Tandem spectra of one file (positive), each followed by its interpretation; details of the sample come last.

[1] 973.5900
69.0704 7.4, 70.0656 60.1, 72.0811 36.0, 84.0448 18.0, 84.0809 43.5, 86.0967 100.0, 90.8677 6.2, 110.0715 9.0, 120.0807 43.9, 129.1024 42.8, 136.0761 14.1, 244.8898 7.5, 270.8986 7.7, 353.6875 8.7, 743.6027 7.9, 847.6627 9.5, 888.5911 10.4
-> Fragments with one fitting formula: 136.0761 C8H10NO+, 120.0807 C8H10N+, 110.0715 C5H8N3+, 86.0967 C5H12N+, 84.0809 C5H10N+, 84.0448 C4H6NO+, 72.0811 C4H10N+, 70.0656 C4H8N+, 69.0704 C5H9+. No confident formula. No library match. Observed at 4.4 min.

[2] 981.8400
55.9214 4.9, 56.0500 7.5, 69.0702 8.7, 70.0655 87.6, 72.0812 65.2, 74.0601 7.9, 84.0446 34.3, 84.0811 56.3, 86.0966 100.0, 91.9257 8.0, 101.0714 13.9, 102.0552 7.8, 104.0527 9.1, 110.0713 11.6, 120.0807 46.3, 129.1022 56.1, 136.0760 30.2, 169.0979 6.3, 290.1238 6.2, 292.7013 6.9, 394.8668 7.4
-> Fragments with one fitting formula: 169.0979 C8H13N2O2+, 136.0760 C8H10NO+, 120.0807 C8H10N+, 110.0713 C5H8N3+, 102.0552 C4H8NO2+, 101.0714 C4H9N2O+, 86.0966 C5H12N+, 84.0811 C5H10N+, 84.0446 C4H6NO+, 74.0601 C3H8NO+, 72.0812 C4H10N+, 70.0655 C4H8N+, 69.0702 C5H9+, 56.0500 C3H6N+. No confident formula. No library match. Observed at 4.7 min.

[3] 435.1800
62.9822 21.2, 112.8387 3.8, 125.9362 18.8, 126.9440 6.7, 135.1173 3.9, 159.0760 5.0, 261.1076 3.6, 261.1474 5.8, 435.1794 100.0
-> Fragments with one fitting formula: 159.0760 C6H11N2O3+, 135.1173 C10H15+. No confident formula. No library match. Observed at 5.1 min.

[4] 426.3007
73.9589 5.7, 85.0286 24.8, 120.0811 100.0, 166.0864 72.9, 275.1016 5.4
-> Probably FA 18:3 amide of phenylalanine, C27H39NO3, as [M+H]+. Observed at 7.4 min.
Annotated peaks: 166.0864 = C9H12NO2+ | 120.0811 = C8H10N+ | 85.0286 = C4H5O2+

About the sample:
Source: Mus musculus
Mass spectrometer: Q Exactive
Extract: methanol-water (1:1)
Method: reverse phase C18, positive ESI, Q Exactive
Title: ABX 3D Mouse Plates 1-16
